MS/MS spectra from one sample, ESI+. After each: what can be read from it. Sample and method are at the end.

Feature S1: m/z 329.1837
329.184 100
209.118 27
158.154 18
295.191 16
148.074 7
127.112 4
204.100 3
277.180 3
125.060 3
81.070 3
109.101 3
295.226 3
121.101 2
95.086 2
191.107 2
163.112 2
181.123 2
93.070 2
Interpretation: Best ion formula, uncertain: C17H26N2NaO3+. A better scan would help confirm this. Estimated probability 0.71. Elutes at 219 s.
Peak formulas, by exact mass: 81.070 C6H9+; 93.070 C7H9+; 95.086 C7H11+; 109.101 C8H13+; 121.101 C9H13+; 125.060 C7H9O2+; 127.112 C8H15O+; 148.074 C7H11NNaO+; 158.154 C9H20NO+; 163.112 C11H15O+; 181.123 C11H17O2+; 191.107 C12H15O2+; 204.100 C10H15NNaO2+; 209.118 C12H17O3+; 277.180 C17H25O3+ (loss of HN2Na); 329.184 C17H26N2NaO3+ precursor

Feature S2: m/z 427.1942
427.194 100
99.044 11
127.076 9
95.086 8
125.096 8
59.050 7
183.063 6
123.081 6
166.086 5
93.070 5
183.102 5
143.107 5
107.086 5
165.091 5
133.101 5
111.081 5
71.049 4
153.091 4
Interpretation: Likely formula C19H32O9 ([M+Na]+, ion C19H32NaO9+). A better scan would help confirm this. Estimated probability 0.77. Elutes at 218 s.
Peak formulas, by exact mass: 59.050 C3H7O+; 71.049 C4H7O+; 93.070 C7H9+; 95.086 C7H11+; 99.044 C5H7O2+; 107.086 C8H11+; 111.081 C7H11O+; 123.081 C8H11O+; 125.096 C8H13O+; 127.076 C7H11O2+; 133.101 C10H13+; 143.107 C8H15O2+; 153.091 C9H13O2+; 165.091 C10H13O2+; 183.063 C7H12NaO4+; 183.102 C10H15O3+; 427.194 C19H32NaO9+ precursor

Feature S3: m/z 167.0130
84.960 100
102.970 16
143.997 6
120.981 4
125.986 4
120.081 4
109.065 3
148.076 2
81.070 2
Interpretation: Likely inorganic or metal-containing ion. Estimated probability 0.80. Elutes at 215 s.

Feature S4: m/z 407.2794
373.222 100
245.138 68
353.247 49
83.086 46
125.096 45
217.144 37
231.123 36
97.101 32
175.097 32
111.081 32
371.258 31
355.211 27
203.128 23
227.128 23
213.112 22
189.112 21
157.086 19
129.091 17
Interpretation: Likely formula C24H38O5 ([M+H]+, ion C24H39O5+). Estimated probability 0.96. Elutes at 220 s.
Structure candidates for C24H38O5 [M+H]+, most likely first: 3-alpha-7-beta-12-keto, CC(CCC(=O)O)C1CCC2C3C(O)CC4CC(O)CCC4(C)C3CC(=O)C12C: 0.19; 3alpha,12beta-Dihydroxy-11-oxo-5beta-cholan-24-oic Acid, CC(CCC(=O)O)C1CCC2C3CCC4CC(O)CCC4(C)C3C(=O)C(O)C12C: 0.08; 3alpha,9alpha-Dihydroxy-11-oxo-5beta-cholan-24-oic Acid, CC(CCC(=O)O)C1CCC2C3CCC4CC(O)CCC4(C)C3(O)C(=O)CC12C: 0.07; none of these: 0.66
Peak formulas, by exact mass: 83.086 C6H11+; 97.101 C7H13+; 111.081 C7H11O+; 125.096 C8H13O+; 129.091 C7H13O2+; 157.086 C8H13O3+; 175.097 C8H15O4+; 189.112 C9H17O4+; 203.128 C10H19O4+; 213.112 C11H17O4+; 217.144 C11H21O4+; 227.128 C12H19O4+; 231.123 C11H19O5+; 245.138 C12H21O5+; 353.247 C24H33O2+ (loss of 3 H2O); 371.258 C24H35O3+ (loss of 2 H2O)

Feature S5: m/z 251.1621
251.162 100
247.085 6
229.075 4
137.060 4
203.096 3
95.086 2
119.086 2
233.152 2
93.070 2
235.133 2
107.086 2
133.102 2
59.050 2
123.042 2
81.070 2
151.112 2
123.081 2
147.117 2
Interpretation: Best ion formula, uncertain: C13H24NaO3+. Estimated probability 0.77. Elutes at 220 s.
Peak formulas, by exact mass: 59.050 C3H7O+; 81.070 C6H9+; 93.070 C7H9+; 95.086 C7H11+; 107.086 C8H11+; 119.086 C9H11+; 123.042 C5H8NaO2+; 123.081 C8H11O+; 133.102 C10H13+; 147.117 C11H15+; 151.112 C10H15O+; 233.152 C13H22NaO2+ (loss of H2O); 251.162 C13H24NaO3+ precursor

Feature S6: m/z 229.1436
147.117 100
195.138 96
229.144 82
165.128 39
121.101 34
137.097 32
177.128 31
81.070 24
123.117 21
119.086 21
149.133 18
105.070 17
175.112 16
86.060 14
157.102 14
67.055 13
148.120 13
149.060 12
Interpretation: A weak lead: FA 12:2;O2, C12H20O4, [M+H]+. Estimated probability 0.65. Elutes at 219 s.
Peak formulas, by exact mass: 67.055 C5H7+; 81.070 C6H9+; 105.070 C8H9+; 119.086 C9H11+; 121.101 C9H13+; 123.117 C9H15+; 137.097 C9H13O+ (loss of C3H8O3); 147.117 C11H15+ (loss of CH6O4); 149.060 C9H9O2+ (loss of C3H12O2); 149.133 C11H17+ (loss of CH4O4); 157.102 C12H13+ (loss of H8O4); 165.128 C11H17O+ (loss of CH2O2 + H2O); 175.112 C12H15O+ (loss of 3 H2O); 229.144 C12H21O4+ precursor

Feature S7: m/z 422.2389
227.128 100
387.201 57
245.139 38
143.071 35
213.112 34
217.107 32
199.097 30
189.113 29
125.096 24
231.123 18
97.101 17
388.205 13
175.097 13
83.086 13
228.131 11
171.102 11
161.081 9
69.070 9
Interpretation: Best ion formula, uncertain: C19H36NO9+. Elutes at 220 s.
Peak formulas, by exact mass: 69.070 C5H9+; 83.086 C6H11+; 97.101 C7H13+; 125.096 C8H13O+; 143.071 C7H11O3+; 161.081 C7H13O4+; 171.102 C9H15O3+; 175.097 C8H15O4+; 189.113 C9H17O4+; 199.097 C10H15O4+; 213.112 C11H17O4+; 217.107 C10H17O5+; 227.128 C12H19O4+; 231.123 C11H19O5+; 245.139 C12H21O5+; 387.201 C19H31O8+ (loss of H2O + NH3)

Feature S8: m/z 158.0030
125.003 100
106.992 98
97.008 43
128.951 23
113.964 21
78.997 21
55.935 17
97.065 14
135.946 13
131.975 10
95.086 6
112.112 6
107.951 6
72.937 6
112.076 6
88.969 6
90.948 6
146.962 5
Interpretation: Unassigned. Elutes at 209 s.

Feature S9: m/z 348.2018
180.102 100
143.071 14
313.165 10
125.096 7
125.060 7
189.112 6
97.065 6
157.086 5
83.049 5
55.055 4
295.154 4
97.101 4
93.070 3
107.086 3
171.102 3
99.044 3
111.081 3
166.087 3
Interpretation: Composition C16H30NO7+; not identified further. A better scan would help confirm this. Estimated probability 0.97. Elutes at 210 s.
Peak formulas, by exact mass: 55.055 C4H7+; 83.049 C5H7O+; 97.065 C6H9O+; 125.060 C7H9O2+; 125.096 C8H13O+; 143.071 C7H11O3+; 157.086 C8H13O3+; 180.102 C10H14NO2+; 189.112 C9H17O4+; 295.154 C16H23O5+ (loss of 2 H2O + NH3); 313.165 C16H25O6+ (loss of H2O + NH3)

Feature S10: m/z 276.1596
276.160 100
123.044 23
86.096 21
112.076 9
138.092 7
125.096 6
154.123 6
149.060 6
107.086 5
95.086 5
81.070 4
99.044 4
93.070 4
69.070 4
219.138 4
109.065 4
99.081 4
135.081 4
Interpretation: Likely formula C16H21NO3 ([M+H]+, ion C16H22NO3+). A better scan would help confirm this. Estimated probability 0.85. Elutes at 214 s.
Structure candidates for C16H21NO3 [M+H]+, most likely first: O=C(C=CCCc1ccc(O)c(O)c1)N1CCCCC1 (in silico): 0.19; none of these: 0.81
Peak formulas, by exact mass: 69.070 C5H9+; 81.070 C6H9+; 86.096 C5H12N+; 93.070 C7H9+; 95.086 C7H11+; 99.044 C5H7O2+; 99.081 C6H11O+; 107.086 C8H11+; 109.065 C7H9O+; 112.076 C6H10NO+; 123.044 C7H7O2+; 125.096 C8H13O+; 135.081 C9H11O+; 138.092 C8H12NO+; 149.060 C9H9O2+; 154.123 C9H16NO+; 219.138 C14H19O2+ (loss of C2H3NO); 276.160 C16H22NO3+ precursor

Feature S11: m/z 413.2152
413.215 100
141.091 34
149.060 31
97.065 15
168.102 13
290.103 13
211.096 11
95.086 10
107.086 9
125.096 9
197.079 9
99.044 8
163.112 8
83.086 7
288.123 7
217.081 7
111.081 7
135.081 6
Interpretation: Best ion formula, uncertain: C19H34NaO8+. This ion alone may not settle the call. Estimated probability 0.82. Elutes at 219 s.
Peak formulas, by exact mass: 83.086 C6H11+; 95.086 C7H11+; 97.065 C6H9O+; 99.044 C5H7O2+; 107.086 C8H11+; 111.081 C7H11O+; 125.096 C8H13O+; 135.081 C9H11O+; 141.091 C8H13O2+; 149.060 C9H9O2+; 163.112 C11H15O+; 197.079 C8H14NaO4+; 413.215 C19H34NaO8+ precursor

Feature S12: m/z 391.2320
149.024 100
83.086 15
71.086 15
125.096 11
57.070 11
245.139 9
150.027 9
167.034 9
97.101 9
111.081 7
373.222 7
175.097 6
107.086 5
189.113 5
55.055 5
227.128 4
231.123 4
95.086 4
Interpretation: Best ion formula, uncertain: C19H35O8+. Elutes at 222 s.
Peak formulas, by exact mass: 55.055 C4H7+; 57.070 C4H9+; 71.086 C5H11+; 83.086 C6H11+; 95.086 C7H11+; 97.101 C7H13+; 107.086 C8H11+; 111.081 C7H11O+; 125.096 C8H13O+; 149.024 C8H5O3+; 167.034 C8H7O4+; 175.097 C8H15O4+; 189.113 C9H17O4+; 227.128 C12H19O4+; 231.123 C11H19O5+; 245.139 C12H21O5+; 373.222 C19H33O7+ (loss of H2O)

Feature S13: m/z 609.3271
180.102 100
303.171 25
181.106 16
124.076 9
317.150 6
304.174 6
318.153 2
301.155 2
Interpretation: Best ion formula, uncertain: C33H45N4O7+. Estimated probability 0.87. Elutes at 214 s.
Peak formulas, by exact mass: 124.076 C7H10NO+; 180.102 C10H14NO2+; 303.171 C17H23N2O3+; 317.150 C17H21N2O4+

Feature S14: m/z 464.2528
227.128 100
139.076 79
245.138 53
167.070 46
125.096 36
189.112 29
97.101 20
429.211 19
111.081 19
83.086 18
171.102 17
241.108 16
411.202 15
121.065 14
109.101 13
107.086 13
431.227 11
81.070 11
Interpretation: Low-mass fragments fit 171.102 C9H15O3+, 139.076 C8H11O2+, 125.096 C8H13O+, 121.065 C8H9O+, 111.081 C7H11O+, 109.101 C8H13+, 107.086 C8H11+, 97.101 C7H13+, 83.086 C6H11+, 81.070 C6H9+. Elutes at 217 s.

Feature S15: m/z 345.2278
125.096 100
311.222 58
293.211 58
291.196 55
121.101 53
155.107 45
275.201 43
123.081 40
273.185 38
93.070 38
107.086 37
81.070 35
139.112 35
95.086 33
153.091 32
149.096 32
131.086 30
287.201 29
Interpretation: Composition C18H33O6+; not identified further. A better scan would help confirm this. Estimated probability 0.94. Elutes at 217 s.
Peak formulas, by exact mass: 81.070 C6H9+; 93.070 C7H9+; 95.086 C7H11+; 107.086 C8H11+; 121.101 C9H13+; 123.081 C8H11O+; 125.096 C8H13O+; 131.086 C10H11+; 139.112 C9H15O+; 149.096 C10H13O+; 153.091 C9H13O2+; 155.107 C9H15O2+; 273.185 C18H25O2+ (loss of H8O4); 291.196 C18H27O3+ (loss of 3 H2O)
